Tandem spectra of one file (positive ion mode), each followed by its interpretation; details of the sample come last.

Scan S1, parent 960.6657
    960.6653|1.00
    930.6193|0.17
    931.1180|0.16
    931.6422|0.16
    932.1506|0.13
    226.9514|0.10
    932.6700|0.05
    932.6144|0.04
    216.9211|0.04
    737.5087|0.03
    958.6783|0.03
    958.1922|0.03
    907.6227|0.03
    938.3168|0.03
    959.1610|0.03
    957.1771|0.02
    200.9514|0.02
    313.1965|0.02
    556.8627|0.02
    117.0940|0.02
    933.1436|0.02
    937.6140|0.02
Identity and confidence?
Neutral losses: CO to 932.6700. No formula scored well. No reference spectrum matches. Eluted at 580 s.

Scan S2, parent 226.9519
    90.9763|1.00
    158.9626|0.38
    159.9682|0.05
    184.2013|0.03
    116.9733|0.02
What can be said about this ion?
Likely salt cluster ion: C3HO4F3Na3+. A better scan would help confirm this. Eluted at 580 s.

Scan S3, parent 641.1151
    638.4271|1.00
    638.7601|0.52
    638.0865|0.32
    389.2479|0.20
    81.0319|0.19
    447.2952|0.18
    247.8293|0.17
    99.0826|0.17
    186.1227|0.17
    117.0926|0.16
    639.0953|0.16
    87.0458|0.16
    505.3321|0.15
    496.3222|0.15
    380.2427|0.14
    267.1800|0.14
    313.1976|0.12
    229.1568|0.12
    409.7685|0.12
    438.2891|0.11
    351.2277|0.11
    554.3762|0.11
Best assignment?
Best ion formula, uncertain: C30H25O16+. A better scan would help confirm this. Much of the strong signal is not assigned to this ion. Eluted at 583 s.

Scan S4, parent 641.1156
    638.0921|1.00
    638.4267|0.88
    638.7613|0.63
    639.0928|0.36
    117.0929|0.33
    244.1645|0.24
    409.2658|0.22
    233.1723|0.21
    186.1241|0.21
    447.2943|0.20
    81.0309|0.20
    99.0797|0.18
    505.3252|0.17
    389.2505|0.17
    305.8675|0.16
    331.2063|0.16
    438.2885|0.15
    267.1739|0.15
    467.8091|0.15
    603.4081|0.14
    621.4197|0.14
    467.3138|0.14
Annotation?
Best ion formula, uncertain: C30H25O16+. A better scan would help confirm this. Much of the strong signal is not assigned to this ion. Eluted at 584 s.

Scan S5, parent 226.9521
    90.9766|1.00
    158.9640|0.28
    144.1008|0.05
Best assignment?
Likely salt cluster ion: C3HO4F3Na3+. Eluted at 586 s.

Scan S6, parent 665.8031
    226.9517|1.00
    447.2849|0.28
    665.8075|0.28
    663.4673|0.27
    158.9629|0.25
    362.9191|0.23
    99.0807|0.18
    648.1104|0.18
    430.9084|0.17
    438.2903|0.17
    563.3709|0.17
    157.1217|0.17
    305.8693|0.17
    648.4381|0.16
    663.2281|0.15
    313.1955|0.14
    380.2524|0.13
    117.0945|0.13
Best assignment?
Likely inorganic or metal-containing ion. A better scan would help confirm this. Eluted at 595 s.

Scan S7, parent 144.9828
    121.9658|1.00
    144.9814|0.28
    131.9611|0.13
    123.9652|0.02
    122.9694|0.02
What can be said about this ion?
Likely inorganic or metal-containing ion. Eluted at 596 s.

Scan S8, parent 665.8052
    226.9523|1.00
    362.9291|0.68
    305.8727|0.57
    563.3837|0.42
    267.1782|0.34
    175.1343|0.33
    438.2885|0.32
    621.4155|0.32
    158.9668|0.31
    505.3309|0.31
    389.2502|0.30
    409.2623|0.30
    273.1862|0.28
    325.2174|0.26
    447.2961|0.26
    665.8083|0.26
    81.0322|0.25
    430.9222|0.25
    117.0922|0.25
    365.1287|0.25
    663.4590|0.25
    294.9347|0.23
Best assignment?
Likely inorganic or metal-containing ion. A better scan would help confirm this. Eluted at 596 s.

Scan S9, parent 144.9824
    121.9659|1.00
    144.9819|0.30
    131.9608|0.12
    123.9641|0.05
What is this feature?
Likely inorganic or metal-containing ion. Eluted at 597 s.

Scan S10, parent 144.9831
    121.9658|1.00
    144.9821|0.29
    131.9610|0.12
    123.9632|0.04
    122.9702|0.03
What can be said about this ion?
Best ion formula, uncertain: C5H2N2NaS+. A better scan would help confirm this. Much of the strong signal is not assigned to this ion. Eluted at 597 s.

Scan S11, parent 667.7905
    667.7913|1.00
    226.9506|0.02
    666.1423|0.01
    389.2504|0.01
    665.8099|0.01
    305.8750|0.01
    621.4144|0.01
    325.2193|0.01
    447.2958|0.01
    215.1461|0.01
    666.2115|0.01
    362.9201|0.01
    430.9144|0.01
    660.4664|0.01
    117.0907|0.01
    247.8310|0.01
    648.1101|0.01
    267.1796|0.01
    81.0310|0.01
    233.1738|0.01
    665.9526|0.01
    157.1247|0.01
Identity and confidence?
Likely inorganic or metal-containing ion. A better scan would help confirm this. Eluted at 598 s.

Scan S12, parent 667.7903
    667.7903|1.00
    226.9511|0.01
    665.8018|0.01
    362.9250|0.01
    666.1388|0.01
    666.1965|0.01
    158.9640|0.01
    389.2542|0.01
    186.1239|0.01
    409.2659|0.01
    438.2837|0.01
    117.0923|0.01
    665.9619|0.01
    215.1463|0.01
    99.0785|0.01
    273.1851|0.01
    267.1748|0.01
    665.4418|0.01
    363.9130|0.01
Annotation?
Likely inorganic or metal-containing ion. A better scan would help confirm this. Eluted at 599 s.

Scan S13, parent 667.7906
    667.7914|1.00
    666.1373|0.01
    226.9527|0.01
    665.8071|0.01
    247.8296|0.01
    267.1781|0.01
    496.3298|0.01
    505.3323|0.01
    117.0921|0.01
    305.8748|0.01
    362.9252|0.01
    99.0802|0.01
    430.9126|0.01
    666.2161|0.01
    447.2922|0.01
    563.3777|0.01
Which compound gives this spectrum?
Likely inorganic or metal-containing ion. A better scan would help confirm this. Eluted at 600 s.

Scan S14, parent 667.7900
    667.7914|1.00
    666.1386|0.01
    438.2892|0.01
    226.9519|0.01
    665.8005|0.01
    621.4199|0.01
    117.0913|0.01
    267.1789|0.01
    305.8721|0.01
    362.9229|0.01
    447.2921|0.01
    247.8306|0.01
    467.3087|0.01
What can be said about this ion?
Likely inorganic or metal-containing ion. A better scan would help confirm this. Eluted at 601 s.

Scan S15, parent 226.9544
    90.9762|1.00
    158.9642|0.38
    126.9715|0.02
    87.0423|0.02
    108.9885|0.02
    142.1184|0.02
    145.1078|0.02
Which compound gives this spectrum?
Likely inorganic or metal-containing ion. Eluted at 603 s.

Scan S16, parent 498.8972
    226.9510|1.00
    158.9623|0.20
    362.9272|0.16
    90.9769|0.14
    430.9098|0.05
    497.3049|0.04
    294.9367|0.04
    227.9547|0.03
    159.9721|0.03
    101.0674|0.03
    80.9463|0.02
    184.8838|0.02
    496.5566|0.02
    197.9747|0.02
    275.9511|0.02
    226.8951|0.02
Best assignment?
Likely inorganic or metal-containing ion. Eluted at 604 s.

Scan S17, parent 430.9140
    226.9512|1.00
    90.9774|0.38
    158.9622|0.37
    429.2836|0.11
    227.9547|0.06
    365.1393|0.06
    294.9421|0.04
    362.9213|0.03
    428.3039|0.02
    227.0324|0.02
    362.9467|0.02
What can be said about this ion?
Likely inorganic or metal-containing ion. Eluted at 606 s.

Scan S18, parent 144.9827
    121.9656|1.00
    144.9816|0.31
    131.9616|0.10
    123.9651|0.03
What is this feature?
Likely inorganic or metal-containing ion. Eluted at 609 s.

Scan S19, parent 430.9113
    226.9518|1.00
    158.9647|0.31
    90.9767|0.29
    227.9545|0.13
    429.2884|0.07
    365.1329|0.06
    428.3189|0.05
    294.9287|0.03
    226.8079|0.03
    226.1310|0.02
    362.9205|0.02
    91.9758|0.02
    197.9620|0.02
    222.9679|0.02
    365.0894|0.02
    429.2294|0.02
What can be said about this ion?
Likely inorganic or metal-containing ion. Eluted at 609 s.

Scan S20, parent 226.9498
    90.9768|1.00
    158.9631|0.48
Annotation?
Likely inorganic or metal-containing ion. Eluted at 610 s.

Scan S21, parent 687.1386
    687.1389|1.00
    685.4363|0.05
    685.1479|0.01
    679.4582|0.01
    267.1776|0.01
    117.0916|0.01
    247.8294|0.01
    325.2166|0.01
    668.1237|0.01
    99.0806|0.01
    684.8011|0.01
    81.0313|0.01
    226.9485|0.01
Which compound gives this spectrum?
Small ions: 117.0916 C6H13O2+, 99.0806 C6H11O+. No formula scored well. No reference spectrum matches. Eluted at 613 s.

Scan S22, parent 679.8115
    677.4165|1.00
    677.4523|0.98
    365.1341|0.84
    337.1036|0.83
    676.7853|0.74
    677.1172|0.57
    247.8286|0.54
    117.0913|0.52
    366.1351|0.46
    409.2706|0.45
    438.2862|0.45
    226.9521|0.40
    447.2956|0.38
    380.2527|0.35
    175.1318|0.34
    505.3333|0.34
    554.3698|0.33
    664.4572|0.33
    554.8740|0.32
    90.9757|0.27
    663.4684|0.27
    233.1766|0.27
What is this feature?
Small ions: 117.0913 C6H13O2+. No formula scored well. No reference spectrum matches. Eluted at 614 s.

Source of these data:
Organism: Homo sapiens
MS platform: maXis
Sample: material: feces
Dataset: Danone fermentation study
Keywords: fecal, fermentation, fermented foods
Accession: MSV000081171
